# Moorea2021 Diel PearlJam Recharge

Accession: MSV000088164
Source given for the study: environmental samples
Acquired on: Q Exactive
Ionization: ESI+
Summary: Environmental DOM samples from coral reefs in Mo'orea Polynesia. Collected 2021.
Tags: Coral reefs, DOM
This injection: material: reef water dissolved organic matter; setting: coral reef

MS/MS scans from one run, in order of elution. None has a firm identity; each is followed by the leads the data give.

{"title": "S1", "z": "1+", "precursorMz": 249.1335, "rtSec": 247, "mzs": [99.0442,111.0441,147.0808,176.1071,189.0910,203.1537,204.1386,216.1257,231.1496,232.1338], "intensities": [1.00,0.03,0.04,0.04,0.03,0.04,0.11,0.03,0.45,0.05], "assignment": ["C5H7O2+","","","","","","","","",""]}
Annotation: C11H21O6+; most likely C11H20O6 as [M+H]+. No structure assigned.
Possible structures for C11H20O6 [M+H]+ (probability): 2-[2-[2-(2-hydroxyethoxy)ethoxy]ethoxy]ethyl prop-2-enoate, C=CC(=O)OCCOCCOCCOCCO: 0.13; not listed: 0.87

{"title": "S2", "z": "1+", "precursorMz": 237.1235, "rtSec": 247, "mzs": [89.0599,98.0601,99.0442,103.0755,113.0000,114.0629,140.0708,164.1073,166.1226,174.9924,192.1021,220.0966,220.1261,237.1246], "intensities": [0.12,0.10,0.20,0.09,0.27,0.08,0.08,0.33,0.07,0.20,0.31,0.06,0.06,1.00], "assignment": ["","C5H8NO+","C5H7O2+","C5H11O2+","","","C7H10NO2+","C10H14NO+","C10H16NO+","","C11H14NO2+","C12H14NO3+","","C12H17N2O3+ precursor"]}
Annotation: Tentative composition C12H17N2O3+. This spectrum alone may not be enough to confirm it.

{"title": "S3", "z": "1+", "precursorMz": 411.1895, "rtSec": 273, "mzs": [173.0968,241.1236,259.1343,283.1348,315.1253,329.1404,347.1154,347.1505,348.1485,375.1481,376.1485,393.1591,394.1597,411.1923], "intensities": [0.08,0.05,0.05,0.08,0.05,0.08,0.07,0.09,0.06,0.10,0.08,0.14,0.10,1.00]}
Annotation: No formula scored well. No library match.
